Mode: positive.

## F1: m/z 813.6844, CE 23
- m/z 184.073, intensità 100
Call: Likely the lipid SM 42:2;O2 (C47H93N2O6P, [M+H]+). This ion alone may not settle the call. Confidence 0.74. It comes off at 8.4 min.
Peak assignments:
  184.073 = C5H15NO4P+

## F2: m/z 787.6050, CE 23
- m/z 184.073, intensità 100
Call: Ion formula C44H85NO8P+; adduct and structure open. Likely class: Glycerophospholipids. What was isolated is the M+1 isotope of that ion. Confidence 0.98. The spectrum may be mixed. It comes off at 8.3 min.

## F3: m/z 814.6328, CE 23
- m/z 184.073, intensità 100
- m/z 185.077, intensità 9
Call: Likely formula C46H88NO8P ([M+H]+, ion C46H89NO8P+). Likely class: Glycerophospholipids. Confidence 0.88. The spectrum may be mixed. It comes off at 8.3 min.
Peak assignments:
  184.073 = C5H15NO4P+

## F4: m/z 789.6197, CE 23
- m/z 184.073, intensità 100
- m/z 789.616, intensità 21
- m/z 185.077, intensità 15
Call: Likely the lipid PC 36:1 (C44H86NO8P, [M+H]+). What was isolated is the M+1 isotope of that ion. Confidence 0.88. It comes off at 8.3 min.

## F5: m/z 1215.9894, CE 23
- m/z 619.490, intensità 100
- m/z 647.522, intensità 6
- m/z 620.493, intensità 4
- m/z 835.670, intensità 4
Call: Tentative composition C72H136NaO12+. This ion alone may not settle the call. Much of the strong signal is not assigned to this ion. It comes off at 8.3 min.

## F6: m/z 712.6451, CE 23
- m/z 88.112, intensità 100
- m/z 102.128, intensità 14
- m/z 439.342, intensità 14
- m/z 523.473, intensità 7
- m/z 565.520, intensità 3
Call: Tentative composition C43H86NO6+. Likely class: Glycerolipids. Confidence 0.85. It comes off at 8.3 min.
Peak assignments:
  523.473 = C33H63O4+

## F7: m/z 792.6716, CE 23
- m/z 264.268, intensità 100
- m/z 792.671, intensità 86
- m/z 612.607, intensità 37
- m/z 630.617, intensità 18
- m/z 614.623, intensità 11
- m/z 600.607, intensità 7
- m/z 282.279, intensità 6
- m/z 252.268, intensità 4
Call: Likely the lipid HexCer 42:2;O2 (C48H91NO8, [M+H-H2O]+). Confidence 0.79. It comes off at 8.3 min.
Peak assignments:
  252.268 = C17H34N+
  264.268 = C18H34N+
  282.279 = C18H36NO+
  600.607 = C41H78NO+
  612.607 = C42H78NO+
  614.623 = C42H80NO+
  630.617 = C42H80NO2+
  792.671 = C48H90NO7+ (precursor)

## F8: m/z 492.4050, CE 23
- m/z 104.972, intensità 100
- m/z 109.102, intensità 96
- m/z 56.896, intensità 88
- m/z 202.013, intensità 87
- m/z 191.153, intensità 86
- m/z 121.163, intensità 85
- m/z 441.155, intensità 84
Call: Tentative composition C30H54NO4+. This scan alone may not settle the call. It comes off at 8.4 min.

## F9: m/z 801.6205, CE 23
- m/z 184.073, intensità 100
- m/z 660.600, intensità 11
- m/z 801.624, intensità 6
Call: Ion formula C45H87NO8P+; adduct and structure open. Likely class: Glycerophospholipids. What was isolated is the M+1 isotope of that ion. Confidence 0.96. The spectrum may be mixed. It comes off at 8.5 min.

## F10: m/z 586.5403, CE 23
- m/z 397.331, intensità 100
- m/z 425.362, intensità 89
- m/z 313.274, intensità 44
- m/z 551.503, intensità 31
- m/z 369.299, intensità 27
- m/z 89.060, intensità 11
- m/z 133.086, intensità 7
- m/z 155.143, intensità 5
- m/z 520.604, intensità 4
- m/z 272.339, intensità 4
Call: Ion formula C35H72NO5+; adduct and structure open. Much of the strong signal is not assigned to this ion. The spectrum may be mixed. It comes off at 8.4 min.

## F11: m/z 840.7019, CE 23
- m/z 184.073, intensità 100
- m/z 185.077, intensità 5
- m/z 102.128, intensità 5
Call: Likely the lipid SM 44:3;O2 (C49H95N2O6P, [M+H]+). What was isolated is the M+1 isotope of that ion. Confidence 0.79. The spectrum may be mixed. It comes off at 8.4 min.

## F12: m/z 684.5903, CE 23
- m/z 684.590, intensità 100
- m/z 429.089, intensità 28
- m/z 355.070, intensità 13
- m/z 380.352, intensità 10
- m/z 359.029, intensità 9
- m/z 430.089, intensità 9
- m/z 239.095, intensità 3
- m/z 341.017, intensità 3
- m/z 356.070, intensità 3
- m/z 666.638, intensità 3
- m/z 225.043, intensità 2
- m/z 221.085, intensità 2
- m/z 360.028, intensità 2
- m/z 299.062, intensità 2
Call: Ion formula C42H79NNaO4+; adduct and structure open. This ion alone may not settle the call. The spectrum may be mixed. It comes off at 8.5 min.

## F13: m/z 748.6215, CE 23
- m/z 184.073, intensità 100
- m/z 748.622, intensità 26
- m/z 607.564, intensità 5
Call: Likely formula C42H86NO7P ([M+H]+, ion C42H87NO7P+). Likely class: Glycerophospholipids. Confidence 0.89. It comes off at 8.2 min.
Peak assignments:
  184.073 = C5H15NO4P+
  748.622 = C42H87NO7P+ (precursor)

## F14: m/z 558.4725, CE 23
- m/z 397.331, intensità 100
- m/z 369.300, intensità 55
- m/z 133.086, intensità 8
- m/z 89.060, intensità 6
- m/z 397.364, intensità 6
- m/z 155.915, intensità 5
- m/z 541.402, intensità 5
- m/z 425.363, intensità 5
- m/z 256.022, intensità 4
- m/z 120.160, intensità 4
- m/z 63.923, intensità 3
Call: Tentative composition C32H64NO6+. It comes off at 8.3 min.
Peak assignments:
  369.300 = C22H41O4+
  397.331 = C24H45O4+
  425.363 = C26H49O4+

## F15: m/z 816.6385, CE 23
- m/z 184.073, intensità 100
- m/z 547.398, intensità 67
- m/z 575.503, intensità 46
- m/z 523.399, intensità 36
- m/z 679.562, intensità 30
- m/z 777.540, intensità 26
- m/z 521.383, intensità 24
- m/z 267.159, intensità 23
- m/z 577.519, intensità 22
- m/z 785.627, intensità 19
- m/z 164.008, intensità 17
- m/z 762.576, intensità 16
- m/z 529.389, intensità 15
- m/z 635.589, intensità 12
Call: Likely the lipid PC 38:2 (C46H88NO8P, [M+H]+). What was isolated is the M+2 isotope of that ion. Confidence 0.73. It comes off at 8.1 min.

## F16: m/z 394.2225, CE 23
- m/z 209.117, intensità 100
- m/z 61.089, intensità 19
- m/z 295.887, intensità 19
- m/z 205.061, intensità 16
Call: Tentative composition C21H32NO6+. This scan alone may not settle the call. Confidence 0.80. It comes off at 8.4 min.
Peak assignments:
  209.117 = C12H17O3+

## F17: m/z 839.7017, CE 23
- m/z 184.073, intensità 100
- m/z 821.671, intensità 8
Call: Likely formula C49H95N2O6P ([M+H]+, ion C49H96N2O6P+). Confidence 0.85. It comes off at 8.4 min.
Peak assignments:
  184.073 = C5H15NO4P+

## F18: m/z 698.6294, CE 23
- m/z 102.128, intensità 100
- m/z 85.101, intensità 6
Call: Tentative composition C42H84NO6+. This scan alone may not settle the call. Confidence 0.81. It comes off at 8.3 min.
Peak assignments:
  85.101 = C6H13+
  102.128 = C6H16N+

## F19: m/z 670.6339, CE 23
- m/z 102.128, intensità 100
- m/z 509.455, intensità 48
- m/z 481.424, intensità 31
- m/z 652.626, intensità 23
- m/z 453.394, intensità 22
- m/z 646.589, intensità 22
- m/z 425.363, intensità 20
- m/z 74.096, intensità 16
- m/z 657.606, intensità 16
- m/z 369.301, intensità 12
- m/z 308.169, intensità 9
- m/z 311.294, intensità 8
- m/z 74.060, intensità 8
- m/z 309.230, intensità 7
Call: Ion formula C41H84NO5+; adduct and structure open. This scan alone may not settle the call. Much of the strong signal is not assigned to this ion. The spectrum may be mixed. It comes off at 8.5 min.

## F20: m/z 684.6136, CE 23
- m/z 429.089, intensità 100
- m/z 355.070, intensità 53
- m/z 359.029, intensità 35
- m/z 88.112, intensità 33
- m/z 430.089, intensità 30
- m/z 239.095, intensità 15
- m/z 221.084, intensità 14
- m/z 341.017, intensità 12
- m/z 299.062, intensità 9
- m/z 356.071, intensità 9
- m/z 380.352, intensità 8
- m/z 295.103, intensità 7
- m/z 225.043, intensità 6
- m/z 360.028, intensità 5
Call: Likely siloxane background ion. Confidence 0.95. It comes off at 8.1 min.

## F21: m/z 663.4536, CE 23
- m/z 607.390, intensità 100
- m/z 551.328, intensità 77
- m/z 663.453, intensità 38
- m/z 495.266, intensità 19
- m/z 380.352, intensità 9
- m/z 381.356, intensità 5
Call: Likely Tris(2,4-di-tert-butylphenyl)phosphate, CC(C)(C)c1ccc(OP(=O)(Oc2ccc(C(C)(C)C)cc2C(C)(C)C)Oc2ccc(C(C)(C)C)cc2C(C)(C)C)c(C(C)(C)C)c1 (C42H63O4P, [M+H]+). Likely class: Organic phosphoric acids and derivatives. Confidence 0.78. It comes off at 8.2 min.
Possible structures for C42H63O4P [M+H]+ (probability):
  Tris(2,4-di-tert-butylphenyl)phosphate, CC(C)(C)c1ccc(OP(=O)(Oc2ccc(C(C)(C)C)cc2C(C)(C)C)Oc2ccc(C(C)(C)C)cc2C(C)(C)C)c(C(C)(C)C)c1 (78%)
  something else (22%)
Peak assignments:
  495.266 = C30H40O4P+
  551.328 = C34H48O4P+
  607.390 = C38H56O4P+ (loss of C4H8)
  663.453 = C42H64O4P+ (precursor)

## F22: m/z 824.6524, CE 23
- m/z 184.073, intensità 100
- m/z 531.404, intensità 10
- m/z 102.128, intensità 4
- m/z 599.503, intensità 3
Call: Likely formula C48H90NO7P ([M+H]+, ion C48H91NO7P+). Likely class: Glycerophospholipids. Confidence 0.87. The spectrum may be mixed. It comes off at 8.3 min.
Peak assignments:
  184.073 = C5H15NO4P+

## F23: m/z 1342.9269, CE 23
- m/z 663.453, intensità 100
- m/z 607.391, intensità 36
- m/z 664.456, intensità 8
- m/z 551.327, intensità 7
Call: Tentative composition C84H130NO8P2+. This ion alone may not settle the call. Much of the strong signal is not assigned to this ion. It comes off at 8.2 min.

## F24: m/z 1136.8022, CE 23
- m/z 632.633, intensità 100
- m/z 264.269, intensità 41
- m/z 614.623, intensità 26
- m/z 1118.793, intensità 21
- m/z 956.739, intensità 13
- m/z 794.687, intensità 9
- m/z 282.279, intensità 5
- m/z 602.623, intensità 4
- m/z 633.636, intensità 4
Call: Likely formula C60H113NO18 ([M+H]+, ion C60H114NO18+). Likely class: Sphingolipids. Confidence 0.97. It comes off at 8.1 min.
Possible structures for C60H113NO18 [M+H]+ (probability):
  CCCCCCCCCCCCCC=CC(O)C(COC1OC(CO)C(OC2OC(CO)C(OC3OC(CO)C(O)C(O)C3O)C(O)C2O)C(O)C1O)NC(=O)CCCCCCCCCCCCCCCCCCCCCCC (22%)
  CCCCCCCCCCCCCC=CC(O)C(COC1OC(CO)C(O)C(OC2OC(CO)C(O)C(O)C2O)C1OC1OC(CO)C(O)C(O)C1O)NC(=O)CCCCCCCCCCCCCCCCCCCCCCC (11%)
  CCCCCCCCCCCCCC=CC(O)C(COC1OC(COC2OC(CO)C(OC3OC(CO)C(O)C(O)C3O)C(O)C2O)C(O)C(O)C1O)NC(=O)CCCCCCCCCCCCCCCCCCCCCCC (9%)
  iGb3Cer d18:1/24:0, CCCCCCCCCCCCCC=CC(O)C(COC1OC(CO)C(OC2OC(CO)C(O)C(OC3OC(CO)C(O)C(O)C3O)C2O)C(O)C1O)NC(=O)CCCCCCCCCCCCCCCCCCCCCCC (8%)
  something else (50%)
Peak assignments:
  264.269 = C18H34N+
  282.279 = C18H36NO+
  632.633 = C42H82NO2+
  794.687 = C48H92NO7+
  956.739 = C54H102NO12+
  1118.793 = C60H112NO17+ (loss of H2O)

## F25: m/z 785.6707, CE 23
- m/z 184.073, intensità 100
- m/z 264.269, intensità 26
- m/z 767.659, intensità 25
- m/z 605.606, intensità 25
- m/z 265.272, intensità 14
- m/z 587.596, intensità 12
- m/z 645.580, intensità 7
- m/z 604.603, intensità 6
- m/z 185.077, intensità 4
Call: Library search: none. No confident formula. Losses from the precursor: H2O to 767.659, C6H12O6 to 605.606. It comes off at 8.2 min.

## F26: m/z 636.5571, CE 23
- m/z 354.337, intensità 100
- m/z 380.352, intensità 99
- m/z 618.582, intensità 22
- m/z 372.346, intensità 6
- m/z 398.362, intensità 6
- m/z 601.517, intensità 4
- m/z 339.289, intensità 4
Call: Tentative composition C39H74NO5+. Likely class: Glycerolipids. Confidence 0.85. The spectrum may be mixed. It comes off at 8.4 min.
Peak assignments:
  354.337 = C22H44NO2+
  372.346 = C22H46NO3+
  380.352 = C24H46NO2+
  398.362 = C24H48NO3+

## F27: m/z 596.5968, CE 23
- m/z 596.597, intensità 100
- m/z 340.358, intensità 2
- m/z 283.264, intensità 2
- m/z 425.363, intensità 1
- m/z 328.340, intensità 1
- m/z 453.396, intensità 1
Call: Tentative composition C38H78NO3+. Confidence 0.58. It comes off at 8.4 min.
Peak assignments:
  283.264 = C18H35O2+
  340.358 = C22H46NO+
  596.597 = C38H78NO3+ (precursor)

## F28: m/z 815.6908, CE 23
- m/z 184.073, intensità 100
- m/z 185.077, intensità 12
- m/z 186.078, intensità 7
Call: Likely the lipid SM 42:2;O2 (C47H93N2O6P, [M+H]+). What was isolated is the M+2 isotope of that ion. Confidence 0.80. It comes off at 8.4 min.

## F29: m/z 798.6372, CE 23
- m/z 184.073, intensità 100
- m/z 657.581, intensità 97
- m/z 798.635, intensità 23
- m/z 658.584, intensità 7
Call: Tentative composition C46H89NO7P+. Confidence 0.70. The spectrum may be mixed. It comes off at 8.2 min.
Peak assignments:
  184.073 = C5H15NO4P+
  657.581 = C43H77O4+
  798.635 = C46H89NO7P+ (precursor)

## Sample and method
Organism or sample type: Homo sapiens
Instrument: Thermo Orbitrap Exploris 240
Preparation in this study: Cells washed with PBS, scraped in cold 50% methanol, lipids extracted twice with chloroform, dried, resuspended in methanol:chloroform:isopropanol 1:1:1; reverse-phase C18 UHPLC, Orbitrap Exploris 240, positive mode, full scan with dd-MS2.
Run details: treatment: HCMV infection (TB40/E-GFP); strain: HFF-hTERT fibroblasts; material: cultured fibroblast cells; time: 72 hours post infection; sample source: Primary human fibroblast cells (HFF)
Title: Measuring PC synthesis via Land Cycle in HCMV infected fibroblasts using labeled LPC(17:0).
